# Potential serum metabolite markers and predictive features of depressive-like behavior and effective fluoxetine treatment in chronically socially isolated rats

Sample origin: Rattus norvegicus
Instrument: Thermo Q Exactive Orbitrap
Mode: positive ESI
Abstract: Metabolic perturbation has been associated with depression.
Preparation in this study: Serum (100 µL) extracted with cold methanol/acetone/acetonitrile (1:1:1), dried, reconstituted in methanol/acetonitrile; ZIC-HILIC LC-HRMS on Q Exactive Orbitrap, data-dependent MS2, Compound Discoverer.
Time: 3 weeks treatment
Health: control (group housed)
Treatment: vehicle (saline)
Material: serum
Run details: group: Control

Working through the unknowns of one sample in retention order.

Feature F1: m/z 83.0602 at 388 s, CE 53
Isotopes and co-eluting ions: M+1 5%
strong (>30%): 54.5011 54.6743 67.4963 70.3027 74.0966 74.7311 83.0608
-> Ion formula C4H7N2+; adduct and structure open. A better scan would help confirm this. Some main peaks are unassigned, so the spectrum may be mixed.

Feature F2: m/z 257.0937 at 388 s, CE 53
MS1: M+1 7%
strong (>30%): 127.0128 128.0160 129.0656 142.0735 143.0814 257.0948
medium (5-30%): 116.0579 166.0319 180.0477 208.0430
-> Neutral losses: C3H9NO2 to 166.0319.

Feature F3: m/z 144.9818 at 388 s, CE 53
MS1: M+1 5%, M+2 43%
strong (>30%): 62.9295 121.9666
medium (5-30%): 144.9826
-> Reads as inorganic or metal-containing ion. (p = 0.80)

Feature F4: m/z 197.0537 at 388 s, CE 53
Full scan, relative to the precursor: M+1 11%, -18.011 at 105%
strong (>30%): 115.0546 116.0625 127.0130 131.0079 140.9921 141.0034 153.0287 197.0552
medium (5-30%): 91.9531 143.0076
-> Ion formula C11H12ClO+; adduct and structure open. The selected precursor is its M+2 isotope peak.

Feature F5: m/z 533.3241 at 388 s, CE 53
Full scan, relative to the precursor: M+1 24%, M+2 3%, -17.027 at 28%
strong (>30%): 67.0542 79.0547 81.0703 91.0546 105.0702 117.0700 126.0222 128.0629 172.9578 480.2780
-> Tentatively Taurocholic acid, CC(CCC(=O)NCCS(=O)(=O)O)C1CCC2C3C(O)CC4CC(O)CCC4(C)C3CC(O)C12C or a related isomer (C26H45NO7S, [M+NH4]+). (p = 0.62).
Possible structures for C26H45NO7S [M+NH4]+ (probability): taurohyocholic acid, CC(CCC(=O)NCCS(=O)(=O)O)C1CCC2C3C(O)C(O)C4CC(O)CCC4(C)C3CCC12C (7%) | Taurocholic acid, CC(CCC(=O)NCCS(=O)(=O)O)C1CCC2C3C(O)CC4CC(O)CCC4(C)C3CC(O)C12C (5%) | not listed (88%)
Fragment ions: 480.2780 = C26H42NO5S+ loss of 2 H2O + NH3 | 128.0629 = C10H8+• | 126.0222 = C2H8NO3S+ | 117.0700 = C9H9+ | 105.0702 = C8H9+ | 91.0546 = C7H7+ | 81.0703 = C6H9+ | 79.0547 = C6H7+ | 67.0542 = C5H7+

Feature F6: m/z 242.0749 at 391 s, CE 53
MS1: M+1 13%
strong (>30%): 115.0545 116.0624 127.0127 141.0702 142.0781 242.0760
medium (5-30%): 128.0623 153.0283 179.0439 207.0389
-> Ion formula C12H15ClNO2+; adduct and structure open. The selected precursor is its M+2 isotope peak. (p = 0.97)

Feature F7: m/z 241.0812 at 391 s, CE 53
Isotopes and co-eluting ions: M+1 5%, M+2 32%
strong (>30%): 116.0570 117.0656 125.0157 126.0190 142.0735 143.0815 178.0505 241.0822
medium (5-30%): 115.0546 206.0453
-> Ion formula C12H15ClNO2+; adduct and structure open. The selected precursor is its M+1 isotope peak.

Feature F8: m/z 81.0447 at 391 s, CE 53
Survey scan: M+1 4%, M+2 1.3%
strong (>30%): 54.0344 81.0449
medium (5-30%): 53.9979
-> C4H5N2+; most likely C4H4N2 as [M+H]+. No structure assigned. (p = 0.88).
Possible structures for C4H4N2 [M+H]+ (probability): Pyrimidine, c1cncnc1 (29%) | Pyridazine, c1ccnnc1 (7%) | Pyrazine, c1cnccn1 (7%) | not listed (57%)
Fragment ions: 81.0449 = precursor | 54.0344 = C3H4N+ loss of HCN

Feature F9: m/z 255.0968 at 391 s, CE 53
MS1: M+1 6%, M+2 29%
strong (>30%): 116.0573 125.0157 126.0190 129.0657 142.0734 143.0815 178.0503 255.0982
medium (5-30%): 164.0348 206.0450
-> Ion formula C13H17ClNO2+; adduct and structure open. The selected precursor is its M+1 isotope peak.

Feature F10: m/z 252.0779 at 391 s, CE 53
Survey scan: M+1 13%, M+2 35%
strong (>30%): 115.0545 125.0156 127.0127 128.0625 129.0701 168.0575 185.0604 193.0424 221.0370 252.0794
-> C13H15ClNO2+; most likely C13H14ClNO2 as [M+H]+. No structure assigned. (p = 0.94).
Fragment ions: 252.0794 = precursor | 221.0370 = C12H10ClO2+ loss of CH5N | 193.0424 = C11H10ClO+ loss of C2H5NO | 185.0604 = C9H12ClNO+• | 168.0575 = C9H11ClN+ loss of C4H4O2 | 129.0701 = C10H9+ | 128.0625 = C10H8+• | 125.0156 = C7H6Cl+ | 115.0545 = C9H7+

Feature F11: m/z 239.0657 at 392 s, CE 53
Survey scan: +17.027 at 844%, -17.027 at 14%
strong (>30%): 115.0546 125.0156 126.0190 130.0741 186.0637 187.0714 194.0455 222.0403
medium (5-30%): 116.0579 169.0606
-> Ion formula C12H13ClNO2+; adduct and structure open. The selected precursor is its M+1 isotope peak.

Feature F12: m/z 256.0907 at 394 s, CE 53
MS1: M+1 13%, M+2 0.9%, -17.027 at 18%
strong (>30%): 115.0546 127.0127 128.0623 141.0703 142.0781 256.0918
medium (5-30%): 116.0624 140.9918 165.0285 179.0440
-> Ion formula C13H17ClNO2+; adduct and structure open. The selected precursor is its M+2 isotope peak. (p = 0.95)

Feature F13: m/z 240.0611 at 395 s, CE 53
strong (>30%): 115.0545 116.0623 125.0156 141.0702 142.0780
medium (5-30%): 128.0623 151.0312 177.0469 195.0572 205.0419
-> Unassigned. The spectrum may be mixed.

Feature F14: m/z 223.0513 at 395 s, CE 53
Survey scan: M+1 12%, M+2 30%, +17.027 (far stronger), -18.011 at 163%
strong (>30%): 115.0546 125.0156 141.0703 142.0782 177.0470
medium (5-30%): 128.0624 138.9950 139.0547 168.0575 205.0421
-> C12H12ClO2+; most likely C12H11ClO2 as [M+H]+. No structure assigned. (p = 0.82).
Fragment ions: 205.0421 = C12H10ClO+ loss of H2O | 177.0470 = C11H10Cl+ loss of CH2O2 | 142.0782 = C11H10+• | 141.0703 = C11H9+ loss of CH3ClO2 | 139.0547 = C11H7+ loss of CH5ClO2 | 138.9950 = C7H4ClO+ loss of C5H8O | 128.0624 = C10H8+• | 125.0156 = C7H6Cl+ loss of C5H6O2 | 115.0546 = C9H7+

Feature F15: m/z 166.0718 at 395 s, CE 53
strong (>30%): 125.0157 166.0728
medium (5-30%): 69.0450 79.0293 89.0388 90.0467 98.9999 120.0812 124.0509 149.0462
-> C6H8N5O+; most likely C6H7N5O as [M+H]+. No structure assigned. Some main peaks are unassigned, so the spectrum may be mixed. The spectrum may be mixed.

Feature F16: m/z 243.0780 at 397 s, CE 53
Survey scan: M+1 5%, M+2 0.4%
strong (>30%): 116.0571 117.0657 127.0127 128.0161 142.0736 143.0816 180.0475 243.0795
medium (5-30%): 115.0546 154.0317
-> Unassigned.

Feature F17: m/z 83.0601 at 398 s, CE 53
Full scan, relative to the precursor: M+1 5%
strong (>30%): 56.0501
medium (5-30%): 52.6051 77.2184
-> C4H7N2+; most likely C4H6N2 as [M+H]+. No structure assigned. A better scan would help confirm this. (p = 0.90).
Possible structures for C4H6N2 [M+H]+ (probability): Fomepizole, Cc1cn[nH]c1 (47%) | 4-methylimidazole, Cc1cnc[nH]1 (5%) | N-methylpyrazole, Cn1cccn1 (3%) | not listed (45%)
Fragment ions: 56.0501 = C3H6N+ loss of HCN

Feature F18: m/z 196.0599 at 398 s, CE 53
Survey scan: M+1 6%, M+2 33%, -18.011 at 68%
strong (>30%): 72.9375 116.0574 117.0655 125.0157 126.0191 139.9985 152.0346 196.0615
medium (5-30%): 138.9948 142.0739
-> Ion formula C11H12ClO+; adduct and structure open. The selected precursor is its M+1 isotope peak.

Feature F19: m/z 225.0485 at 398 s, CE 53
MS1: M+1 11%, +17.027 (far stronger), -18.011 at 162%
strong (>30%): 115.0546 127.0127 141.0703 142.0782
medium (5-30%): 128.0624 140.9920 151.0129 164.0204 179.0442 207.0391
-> C12H12ClO2+; most likely C12H11ClO2 as [M+H]+. No structure assigned. The selected precursor is its M+2 isotope peak. (p = 0.78)

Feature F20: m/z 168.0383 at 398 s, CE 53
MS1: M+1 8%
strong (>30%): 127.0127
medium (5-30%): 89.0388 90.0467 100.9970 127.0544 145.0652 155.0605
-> Ion formula C9H9ClN+; adduct and structure open. The selected precursor is its M+2 isotope peak.

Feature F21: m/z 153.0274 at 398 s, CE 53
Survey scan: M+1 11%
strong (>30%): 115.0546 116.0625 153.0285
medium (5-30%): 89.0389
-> Ion formula C9H8Cl+; adduct and structure open. The selected precursor is its M+2 isotope peak. (p = 0.92)

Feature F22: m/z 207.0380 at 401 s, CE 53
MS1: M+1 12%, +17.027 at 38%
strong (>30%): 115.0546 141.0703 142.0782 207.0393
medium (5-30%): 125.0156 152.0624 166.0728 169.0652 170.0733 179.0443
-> Reads as calcium adduct ion (CaC9H13NS+). (p = 0.53)

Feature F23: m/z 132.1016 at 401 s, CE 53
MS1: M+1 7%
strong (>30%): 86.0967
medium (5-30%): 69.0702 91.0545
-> Tentatively Leucine, CC(C)CC(N)C(=O)O or a related isomer (C6H13NO2, [M+H]+). Class: Carboxylic acids and derivatives. (p = 0.54).
Possible structures for C6H13NO2 [M+H]+ (probability): Leucine, CC(C)CC(N)C(=O)O (27%) | Isoleucine, CCC(C)C(N)C(=O)O (9%) | not listed (64%)
Fragment ions: 86.0967 = C5H12N+ loss of CH2O2 | 69.0702 = C5H9+ loss of CH5NO2

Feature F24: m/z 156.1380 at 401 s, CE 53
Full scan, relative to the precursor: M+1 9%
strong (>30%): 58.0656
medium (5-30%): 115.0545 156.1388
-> Likely Triacetonamine, CC1(C)CC(=O)CC(C)(C)N1 (C9H17NO, [M+H]+). (p = 0.85).
Possible structures for C9H17NO [M+H]+ (probability): Triacetonamine, CC1(C)CC(=O)CC(C)(C)N1 (85%) | not listed (15%)
Fragment ions: 156.1388 = precursor | 58.0656 = C3H8N+ loss of C6H10O

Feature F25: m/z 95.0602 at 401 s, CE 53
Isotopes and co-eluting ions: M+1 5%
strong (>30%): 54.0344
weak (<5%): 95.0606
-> Ion formula C5H7N2+; adduct and structure open. (p = 1.00).
Fragment ions: 95.0606 = precursor | 54.0344 = C3H4N+ loss of C2H3N

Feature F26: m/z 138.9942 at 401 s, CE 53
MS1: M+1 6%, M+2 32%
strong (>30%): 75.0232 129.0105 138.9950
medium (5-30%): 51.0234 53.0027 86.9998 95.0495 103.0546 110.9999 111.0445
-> Ion formula probably C7H4ClO+. (p = 0.87).
Fragment ions: 138.9950 = precursor | 110.9999 = C6H4Cl+ loss of CO | 53.0027 = C3HO+ loss of C4H3Cl | 51.0234 = C4H3+ loss of C3HClO

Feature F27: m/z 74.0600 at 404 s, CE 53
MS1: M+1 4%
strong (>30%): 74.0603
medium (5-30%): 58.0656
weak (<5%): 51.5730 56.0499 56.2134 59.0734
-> C3H8NO+; most likely C3H7NO as [M+H]+. No structure assigned.

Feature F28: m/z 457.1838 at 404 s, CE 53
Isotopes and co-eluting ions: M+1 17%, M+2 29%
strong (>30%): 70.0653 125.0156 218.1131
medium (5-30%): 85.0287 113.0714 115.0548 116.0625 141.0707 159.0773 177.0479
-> Unknown.

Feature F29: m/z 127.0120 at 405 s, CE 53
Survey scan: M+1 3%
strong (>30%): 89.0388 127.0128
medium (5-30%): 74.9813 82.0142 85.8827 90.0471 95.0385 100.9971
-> Ion formula probably C7H6Cl+. The selected precursor is its M+2 isotope peak.

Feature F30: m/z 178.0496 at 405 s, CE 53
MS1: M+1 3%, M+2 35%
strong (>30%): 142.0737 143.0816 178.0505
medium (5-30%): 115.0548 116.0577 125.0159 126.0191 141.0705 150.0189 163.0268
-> Ion formula C11H10Cl+; adduct and structure open. The selected precursor is its M+1 isotope peak.

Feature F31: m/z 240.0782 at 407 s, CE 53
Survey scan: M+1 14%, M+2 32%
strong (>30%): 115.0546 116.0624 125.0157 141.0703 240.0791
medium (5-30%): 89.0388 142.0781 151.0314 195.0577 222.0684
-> Likely Hydroxynorketamine, NC1(c2ccccc2Cl)CCCC(O)C1=O (C12H14ClNO2, [M+H]+). (p = 0.72).
Possible structures for C12H14ClNO2 [M+H]+ (probability): Hydroxynorketamine, NC1(c2ccccc2Cl)CCCC(O)C1=O (72%) | not listed (28%)
Fragment ions: 240.0791 = precursor | 222.0684 = C12H13ClNO+ loss of H2O | 195.0577 = C11H12ClO+ loss of CH3NO | 151.0314 = C9H8Cl+ loss of C3H7NO2 | 142.0781 = C11H10+• | 141.0703 = C11H9+ loss of CH6ClNO2 | 125.0157 = C7H6Cl+ chlorobenzyl | 116.0624 = C9H8+• | 115.0546 = C9H7+ | 89.0388 = C7H5+

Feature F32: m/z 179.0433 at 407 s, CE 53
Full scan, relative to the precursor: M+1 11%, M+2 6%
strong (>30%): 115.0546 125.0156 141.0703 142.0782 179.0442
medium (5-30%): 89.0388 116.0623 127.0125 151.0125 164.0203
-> Ion formula C11H10Cl+; adduct and structure open. The selected precursor is its M+2 isotope peak. (p = 0.95)

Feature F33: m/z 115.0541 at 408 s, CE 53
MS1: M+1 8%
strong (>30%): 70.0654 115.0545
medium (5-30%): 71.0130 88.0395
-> Not annotated.

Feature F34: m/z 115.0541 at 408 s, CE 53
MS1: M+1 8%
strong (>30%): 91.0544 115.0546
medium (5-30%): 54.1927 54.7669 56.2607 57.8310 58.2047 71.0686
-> Ion formula C9H7+; adduct and structure open. Possibly formed in the source.
